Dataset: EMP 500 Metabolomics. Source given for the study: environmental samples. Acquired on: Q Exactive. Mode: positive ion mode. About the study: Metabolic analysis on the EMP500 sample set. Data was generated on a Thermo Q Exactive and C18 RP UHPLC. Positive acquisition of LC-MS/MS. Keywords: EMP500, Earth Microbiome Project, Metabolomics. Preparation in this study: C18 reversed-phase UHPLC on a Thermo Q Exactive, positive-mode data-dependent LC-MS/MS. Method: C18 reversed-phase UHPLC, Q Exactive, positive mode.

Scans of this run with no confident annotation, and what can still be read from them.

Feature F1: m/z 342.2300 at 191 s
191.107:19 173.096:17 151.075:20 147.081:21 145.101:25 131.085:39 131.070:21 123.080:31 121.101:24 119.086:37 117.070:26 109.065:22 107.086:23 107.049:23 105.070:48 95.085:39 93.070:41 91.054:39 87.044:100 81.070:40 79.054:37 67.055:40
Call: By mass alone: 131.085 C10H11+, 131.070 C6H11O3+, 123.080 C8H11O+, 121.101 C9H13+, 119.086 C9H11+, 117.070 C9H9+, 109.065 C7H9O+, 107.086 C8H11+, 107.049 C7H7O+, 105.070 C8H9+, 95.085 C7H11+, 93.070 C7H9+, 91.054 C7H7+, 87.044 C4H7O2+, 81.070 C6H9+, 79.054 C6H7+, 67.055 C5H7+. Commonly read as 91.054 (benzyl or tropylium), though other structures fit. No formula scored well. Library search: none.

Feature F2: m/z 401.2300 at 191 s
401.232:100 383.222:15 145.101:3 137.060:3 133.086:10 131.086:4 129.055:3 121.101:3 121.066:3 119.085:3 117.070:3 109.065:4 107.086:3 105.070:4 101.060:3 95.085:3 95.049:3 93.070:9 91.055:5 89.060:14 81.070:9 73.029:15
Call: Best ion formula, uncertain: C24H33O5+. This scan alone may not settle the call.
Peak formulas, by exact mass: m/z 73.029 C3H5O2+; m/z 81.070 C6H9+; m/z 91.055 C7H7+; m/z 93.070 C7H9+; m/z 95.049 C6H7O+; m/z 95.085 C7H11+; m/z 101.060 C5H9O2+; m/z 105.070 C8H9+; m/z 107.086 C8H11+; m/z 109.065 C7H9O+; m/z 117.070 C9H9+; m/z 119.085 C9H11+; m/z 121.066 C8H9O+; m/z 121.101 C9H13+; m/z 129.055 C6H9O3+; m/z 131.086 C10H11+; m/z 137.060 C8H9O2+; m/z 145.101 C11H13+; m/z 383.222 C24H31O4+ loss of H2O; m/z 401.232 C24H33O5+ (precursor)

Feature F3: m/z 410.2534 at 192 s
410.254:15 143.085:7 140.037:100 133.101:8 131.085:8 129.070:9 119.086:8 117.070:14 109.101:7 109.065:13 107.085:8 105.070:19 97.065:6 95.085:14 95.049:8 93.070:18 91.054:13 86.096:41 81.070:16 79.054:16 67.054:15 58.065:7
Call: Best ion formula, uncertain: C22H36NO6+.
Peak formulas, by exact mass: m/z 67.054 C5H7+; m/z 79.054 C6H7+; m/z 81.070 C6H9+; m/z 91.054 C7H7+; m/z 93.070 C7H9+; m/z 95.049 C6H7O+; m/z 95.085 C7H11+; m/z 97.065 C6H9O+; m/z 105.070 C8H9+; m/z 107.085 C8H11+; m/z 109.065 C7H9O+; m/z 109.101 C8H13+; m/z 117.070 C9H9+; m/z 119.086 C9H11+; m/z 129.070 C10H9+; m/z 131.085 C10H11+; m/z 133.101 C10H13+; m/z 143.085 C11H11+; m/z 410.254 C22H36NO6+ (precursor)

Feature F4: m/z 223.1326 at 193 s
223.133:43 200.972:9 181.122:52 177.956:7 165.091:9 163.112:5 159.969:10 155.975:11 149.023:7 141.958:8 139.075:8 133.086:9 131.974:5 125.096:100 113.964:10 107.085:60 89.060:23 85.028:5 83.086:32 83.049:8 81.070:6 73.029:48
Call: Ion C13H19O3+, likely [M+H]+ of C13H18O3; structure open.
Peak formulas, by exact mass: m/z 73.029 C3H5O2+ loss of C10H14O; m/z 81.070 C6H9+ loss of C7H10O3; m/z 83.049 C5H7O+ loss of C8H12O2; m/z 83.086 C6H11+ loss of C7H8O3; m/z 85.028 C4H5O2+ loss of C9H14O; m/z 107.085 C8H11+ loss of C5H8O3; m/z 125.096 C8H13O+ loss of C5H6O2; m/z 139.075 C8H11O2+ loss of C5H8O; m/z 163.112 C11H15O+ loss of C2H4O2; m/z 165.091 C10H13O2+ loss of C3H6O; m/z 181.122 C11H17O2+ loss of C2H2O; m/z 223.133 C13H19O3+ (precursor)

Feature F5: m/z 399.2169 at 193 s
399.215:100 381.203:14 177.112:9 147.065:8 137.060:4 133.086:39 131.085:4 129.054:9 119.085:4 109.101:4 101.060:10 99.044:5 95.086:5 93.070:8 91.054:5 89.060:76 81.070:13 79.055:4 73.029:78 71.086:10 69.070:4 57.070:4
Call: Best ion formula, uncertain: C24H31O5+.
Peak formulas, by exact mass: m/z 57.070 C4H9+; m/z 69.070 C5H9+; m/z 71.086 C5H11+; m/z 73.029 C3H5O2+; m/z 79.055 C6H7+; m/z 81.070 C6H9+; m/z 91.054 C7H7+; m/z 93.070 C7H9+; m/z 95.086 C7H11+; m/z 99.044 C5H7O2+; m/z 101.060 C5H9O2+; m/z 109.101 C8H13+; m/z 119.085 C9H11+; m/z 129.054 C6H9O3+; m/z 131.085 C10H11+; m/z 137.060 C8H9O2+; m/z 147.065 C6H11O4+; m/z 399.215 C24H31O5+ (precursor)

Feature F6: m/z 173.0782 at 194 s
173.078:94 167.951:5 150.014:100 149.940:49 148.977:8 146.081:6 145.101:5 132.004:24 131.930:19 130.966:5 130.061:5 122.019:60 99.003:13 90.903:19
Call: Best ion formula, uncertain: C6H14NaO4+. This scan alone may not settle the call. Some main peaks are unassigned, so the spectrum may be mixed.

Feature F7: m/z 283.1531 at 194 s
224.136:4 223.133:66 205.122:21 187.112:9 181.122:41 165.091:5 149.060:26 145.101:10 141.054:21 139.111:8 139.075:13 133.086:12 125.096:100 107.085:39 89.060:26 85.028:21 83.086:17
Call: Ion C15H23O5+, likely [M+H]+ of C15H22O5; structure open.
Peak formulas, by exact mass: m/z 83.086 C6H11+; m/z 85.028 C4H5O2+ loss of C11H18O3; m/z 89.060 C4H9O2+ loss of C11H14O3; m/z 107.085 C8H11+ loss of C7H12O5; m/z 125.096 C8H13O+ loss of C7H10O4; m/z 133.086 C6H13O3+ loss of C9H10O2; m/z 139.075 C8H11O2+ loss of C7H12O3; m/z 139.111 C9H15O+ loss of C6H8O4; m/z 141.054 C7H9O3+ loss of C8H14O2; m/z 145.101 C11H13+ loss of C4H10O5; m/z 149.060 C9H9O2+ loss of C6H14O3; m/z 165.091 C10H13O2+ loss of C5H10O3; m/z 181.122 C11H17O2+ loss of C4H6O3; m/z 187.112 C13H15O+ loss of C2H8O4; m/z 205.122 C13H17O2+ loss of C2H6O3; m/z 223.133 C13H19O3+ loss of C2H4O2

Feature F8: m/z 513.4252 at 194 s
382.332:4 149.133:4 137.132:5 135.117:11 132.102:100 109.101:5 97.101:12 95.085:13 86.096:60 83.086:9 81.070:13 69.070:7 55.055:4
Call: Ion C29H57N2O5+, likely [M+H]+ of C29H56N2O5; structure open. Likely class: Carboxylic acids and derivatives.
Peak formulas, by exact mass: m/z 55.055 C4H7+; m/z 69.070 C5H9+; m/z 81.070 C6H9+; m/z 83.086 C6H11+; m/z 86.096 C5H12N+; m/z 95.085 C7H11+; m/z 97.101 C7H13+; m/z 109.101 C8H13+; m/z 132.102 C6H14NO2+; m/z 135.117 C10H15+; m/z 137.132 C10H17+; m/z 149.133 C11H17+; m/z 382.332 C23H44NO3+ loss of C6H13NO2

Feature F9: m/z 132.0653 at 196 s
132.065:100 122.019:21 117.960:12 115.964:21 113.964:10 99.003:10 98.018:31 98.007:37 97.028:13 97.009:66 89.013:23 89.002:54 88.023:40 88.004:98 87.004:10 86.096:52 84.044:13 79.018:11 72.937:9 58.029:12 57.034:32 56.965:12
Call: Best ion formula, uncertain: C5H10NO3+. This spectrum alone may not be enough to confirm it. Some main peaks are unassigned, so the spectrum may be mixed.

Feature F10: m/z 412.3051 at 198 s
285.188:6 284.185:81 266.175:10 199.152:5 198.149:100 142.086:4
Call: Ion C23H42NO5+, likely [M+H]+ of C23H41NO5; structure open.
Peak formulas, by exact mass: m/z 142.086 C7H12NO2+; m/z 198.149 C11H20NO2+; m/z 266.175 C15H24NO3+ loss of C8H18O2; m/z 284.185 C15H26NO4+ loss of C8H16O

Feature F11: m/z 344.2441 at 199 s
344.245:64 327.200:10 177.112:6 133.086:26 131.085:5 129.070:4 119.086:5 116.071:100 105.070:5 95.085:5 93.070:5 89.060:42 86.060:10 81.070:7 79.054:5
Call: Best ion formula, uncertain: C18H34NO5+. This scan alone may not settle the call.
Peak formulas, by exact mass: m/z 79.054 C6H7+; m/z 81.070 C6H9+; m/z 93.070 C7H9+; m/z 95.085 C7H11+; m/z 105.070 C8H9+; m/z 119.086 C9H11+; m/z 129.070 C10H9+; m/z 131.085 C10H11+; m/z 344.245 C18H34NO5+ (precursor)

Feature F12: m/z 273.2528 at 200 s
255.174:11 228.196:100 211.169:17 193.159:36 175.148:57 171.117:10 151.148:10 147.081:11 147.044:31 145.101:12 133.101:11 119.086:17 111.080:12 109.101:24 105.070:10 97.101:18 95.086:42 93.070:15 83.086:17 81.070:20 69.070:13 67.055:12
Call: Neutral losses: C2H7N to 228.196. By mass alone: 97.101 C7H13+, 83.086 C6H11+, 69.070 C5H9+, 67.055 C5H7+. Formula candidates: C15H33N2O2+, score 0.14. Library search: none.

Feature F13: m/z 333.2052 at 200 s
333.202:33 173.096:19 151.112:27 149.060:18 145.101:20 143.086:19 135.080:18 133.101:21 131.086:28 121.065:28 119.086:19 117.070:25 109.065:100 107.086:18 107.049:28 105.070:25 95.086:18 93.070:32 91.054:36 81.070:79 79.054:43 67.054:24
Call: Ion C20H29O4+, likely [M+H]+ of C20H28O4; structure open. This scan alone may not settle the call.
Peak formulas, by exact mass: m/z 67.054 C5H7+; m/z 79.054 C6H7+; m/z 81.070 C6H9+; m/z 91.054 C7H7+; m/z 93.070 C7H9+; m/z 95.086 C7H11+; m/z 105.070 C8H9+; m/z 107.049 C7H7O+; m/z 107.086 C8H11+; m/z 109.065 C7H9O+; m/z 117.070 C9H9+; m/z 119.086 C9H11+; m/z 121.065 C8H9O+; m/z 131.086 C10H11+; m/z 133.101 C10H13+; m/z 135.080 C9H11O+ loss of C11H18O3; m/z 143.086 C11H11+ loss of C9H18O4; m/z 145.101 C11H13+ loss of C9H16O4; m/z 149.060 C9H9O2+ loss of C11H20O2; m/z 151.112 C10H15O+ loss of C10H14O3; m/z 173.096 C12H13O+ loss of C8H16O3; m/z 333.202 C20H29O4+ (precursor)
Structure candidates for C20H28O4 [M+H]+, most likely first: 7-[2-oxo-5-(3-oxooct-1-enyl)cyclopentyl]hept-5-ynoic acid, CCCCCC(=O)C=CC1CCC(=O)C1CC#CCCCC(=O)O 18%; none of these 82%

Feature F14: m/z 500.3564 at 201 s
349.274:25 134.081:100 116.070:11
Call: Best ion formula, uncertain: C27H50NO7+.
Peak formulas, by exact mass: m/z 116.070 C5H10NO2+; m/z 134.081 C5H12NO3+; m/z 349.274 C22H37O3+ loss of C5H13NO4

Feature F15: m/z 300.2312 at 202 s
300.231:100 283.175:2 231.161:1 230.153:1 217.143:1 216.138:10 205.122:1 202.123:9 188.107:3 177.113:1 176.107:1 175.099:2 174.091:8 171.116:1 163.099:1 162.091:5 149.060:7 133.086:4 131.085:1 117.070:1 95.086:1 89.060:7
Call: Best ion formula, uncertain: C20H30NO+.
Peak formulas, by exact mass: m/z 95.086 C7H11+; m/z 117.070 C9H9+ loss of C11H21NO; m/z 131.085 C10H11+ loss of C10H19NO; m/z 162.091 C10H12NO+ loss of C10H18; m/z 171.116 C13H15+ loss of C7H15NO; m/z 174.091 C11H12NO+ loss of C9H18; m/z 175.099 C11H13NO+•; m/z 176.107 C11H14NO+ loss of C9H16; m/z 188.107 C12H14NO+ loss of C8H16; m/z 202.123 C13H16NO+ loss of C7H14; m/z 216.138 C14H18NO+ loss of C6H12; m/z 230.153 C15H20NO+ loss of C5H10; m/z 231.161 C15H21NO+•; m/z 300.231 C20H30NO+ (precursor)

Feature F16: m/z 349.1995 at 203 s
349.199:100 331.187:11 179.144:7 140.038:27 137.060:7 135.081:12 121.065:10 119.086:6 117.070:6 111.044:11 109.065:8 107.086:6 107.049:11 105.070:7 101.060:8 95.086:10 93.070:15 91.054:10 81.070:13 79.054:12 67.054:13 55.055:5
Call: Ion C20H29O5+, likely [M+H]+ of C20H28O5; structure open. This scan alone may not settle the call.
Peak formulas, by exact mass: m/z 55.055 C4H7+; m/z 67.054 C5H7+; m/z 79.054 C6H7+; m/z 81.070 C6H9+; m/z 91.054 C7H7+; m/z 93.070 C7H9+; m/z 95.086 C7H11+; m/z 101.060 C5H9O2+; m/z 105.070 C8H9+; m/z 107.049 C7H7O+; m/z 107.086 C8H11+; m/z 109.065 C7H9O+; m/z 111.044 C6H7O2+; m/z 117.070 C9H9+; m/z 119.086 C9H11+; m/z 121.065 C8H9O+; m/z 135.081 C9H11O+; m/z 137.060 C8H9O2+; m/z 179.144 C12H19O+ loss of C8H10O4; m/z 349.199 C20H29O5+ (precursor)

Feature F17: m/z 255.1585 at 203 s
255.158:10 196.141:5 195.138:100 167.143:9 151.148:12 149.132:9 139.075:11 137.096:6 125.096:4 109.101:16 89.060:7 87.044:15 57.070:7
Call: Ion C14H23O4+, likely [M+H]+ of C14H22O4; structure open.
Peak formulas, by exact mass: m/z 57.070 C4H9+ loss of C10H14O4; m/z 87.044 C4H7O2+ loss of C10H16O2; m/z 109.101 C8H13+ loss of C6H10O4; m/z 125.096 C8H13O+ loss of C6H10O3; m/z 137.096 C9H13O+ loss of C5H10O3; m/z 139.075 C8H11O2+ loss of C6H12O2; m/z 149.132 C11H17+ loss of C3H6O4; m/z 151.148 C11H19+ loss of C3H4O4; m/z 167.143 C11H19O+ loss of C3H4O3; m/z 195.138 C12H19O2+ loss of C2H4O2; m/z 255.158 C14H23O4+ (precursor)

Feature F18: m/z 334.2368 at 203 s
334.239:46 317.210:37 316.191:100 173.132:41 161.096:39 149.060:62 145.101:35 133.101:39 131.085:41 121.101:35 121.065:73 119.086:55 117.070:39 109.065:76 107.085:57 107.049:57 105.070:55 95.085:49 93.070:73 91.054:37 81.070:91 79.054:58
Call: Ion C20H32NO3+, likely [M+NH4]+ of C20H28O3; structure open.
Peak formulas, by exact mass: m/z 79.054 C6H7+; m/z 81.070 C6H9+; m/z 91.054 C7H7+; m/z 93.070 C7H9+; m/z 95.085 C7H11+; m/z 105.070 C8H9+; m/z 107.049 C7H7O+; m/z 107.085 C8H11+; m/z 109.065 C7H9O+; m/z 117.070 C9H9+; m/z 119.086 C9H11+; m/z 121.065 C8H9O+; m/z 121.101 C9H13+; m/z 131.085 C10H11+; m/z 133.101 C10H13+; m/z 145.101 C11H13+ loss of C9H19NO3; m/z 149.060 C9H9O2+ loss of C11H23NO; m/z 161.096 C11H13O+ loss of C9H19NO2; m/z 173.132 C13H17+ loss of C7H15NO3; m/z 317.210 C20H29O3+ loss of NH3; m/z 334.239 C20H32NO3+ (precursor)

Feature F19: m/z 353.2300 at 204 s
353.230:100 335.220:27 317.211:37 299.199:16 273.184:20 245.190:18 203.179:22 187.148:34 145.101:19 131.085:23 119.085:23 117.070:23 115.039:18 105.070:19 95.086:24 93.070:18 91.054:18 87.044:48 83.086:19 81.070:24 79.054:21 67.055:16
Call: Best ion formula, uncertain: C20H33O5+. This scan alone may not settle the call.
Peak formulas, by exact mass: m/z 67.055 C5H7+; m/z 79.054 C6H7+; m/z 81.070 C6H9+; m/z 83.086 C6H11+; m/z 87.044 C4H7O2+; m/z 91.054 C7H7+; m/z 93.070 C7H9+; m/z 95.086 C7H11+; m/z 105.070 C8H9+; m/z 115.039 C5H7O3+; m/z 117.070 C9H9+; m/z 119.085 C9H11+; m/z 131.085 C10H11+; m/z 145.101 C11H13+; m/z 187.148 C14H19+ loss of C6H14O5; m/z 203.179 C15H23+ loss of C5H10O5; m/z 245.190 C17H25O+ loss of C3H8O4; m/z 273.184 C18H25O2+ loss of C2H8O3; m/z 299.199 C20H27O2+ loss of 3 H2O; m/z 317.211 C20H29O3+ loss of 2 H2O; m/z 353.230 C20H33O5+ (precursor)

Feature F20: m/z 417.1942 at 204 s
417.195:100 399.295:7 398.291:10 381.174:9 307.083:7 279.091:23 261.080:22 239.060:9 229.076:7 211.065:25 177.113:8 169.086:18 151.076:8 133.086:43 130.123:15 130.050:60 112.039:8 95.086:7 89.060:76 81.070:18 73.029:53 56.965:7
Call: Neutral losses: 2 H2O to 381.174. By mass alone: 151.076 C9H11O2+, 133.086 C6H13O3+, 130.123 C7H16NO+, 130.050 C5H8NO3+, 112.039 C5H6NO2+, 95.086 C7H11+, 89.060 C4H9O2+, 81.070 C6H9+, 73.029 C3H5O2+. Commonly read as 133.086 (polyethylene glycol unit), 89.060 (polyethylene glycol unit), though other structures fit. No formula scored well. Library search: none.

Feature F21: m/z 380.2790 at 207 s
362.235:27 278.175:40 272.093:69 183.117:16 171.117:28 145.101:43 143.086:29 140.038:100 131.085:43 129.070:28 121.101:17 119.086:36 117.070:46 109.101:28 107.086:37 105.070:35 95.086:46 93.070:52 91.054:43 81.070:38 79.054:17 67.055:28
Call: Composition C22H38NO4+; not identified further.
Peak formulas, by exact mass: m/z 67.055 C5H7+; m/z 79.054 C6H7+; m/z 81.070 C6H9+; m/z 91.054 C7H7+; m/z 93.070 C7H9+; m/z 95.086 C7H11+; m/z 105.070 C8H9+; m/z 107.086 C8H11+; m/z 109.101 C8H13+; m/z 117.070 C9H9+; m/z 119.086 C9H11+; m/z 121.101 C9H13+; m/z 129.070 C10H9+; m/z 131.085 C10H11+; m/z 143.086 C11H11+; m/z 145.101 C11H13+; m/z 171.117 C13H15+; m/z 183.117 C14H15+ loss of C8H23NO4; m/z 278.175 C16H24NO3+ loss of C6H14O

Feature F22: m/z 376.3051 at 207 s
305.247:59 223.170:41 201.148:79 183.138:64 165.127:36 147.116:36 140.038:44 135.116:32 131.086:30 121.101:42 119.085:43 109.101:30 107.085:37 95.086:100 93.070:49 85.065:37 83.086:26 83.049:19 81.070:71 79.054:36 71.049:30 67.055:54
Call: Ion C20H42NO5+, likely [M+NH4]+ of C20H38O5; structure open.
Peak formulas, by exact mass: m/z 67.055 C5H7+; m/z 71.049 C4H7O+; m/z 79.054 C6H7+; m/z 81.070 C6H9+; m/z 83.049 C5H7O+; m/z 83.086 C6H11+; m/z 85.065 C5H9O+; m/z 93.070 C7H9+; m/z 95.086 C7H11+; m/z 107.085 C8H11+; m/z 109.101 C8H13+; m/z 119.085 C9H11+; m/z 121.101 C9H13+; m/z 131.086 C10H11+; m/z 135.116 C10H15+; m/z 147.116 C11H15+; m/z 165.127 C11H17O+; m/z 183.138 C11H19O2+ loss of C9H23NO3; m/z 201.148 C11H21O3+ loss of C9H21NO2; m/z 305.247 C20H33O2+ loss of H9NO3
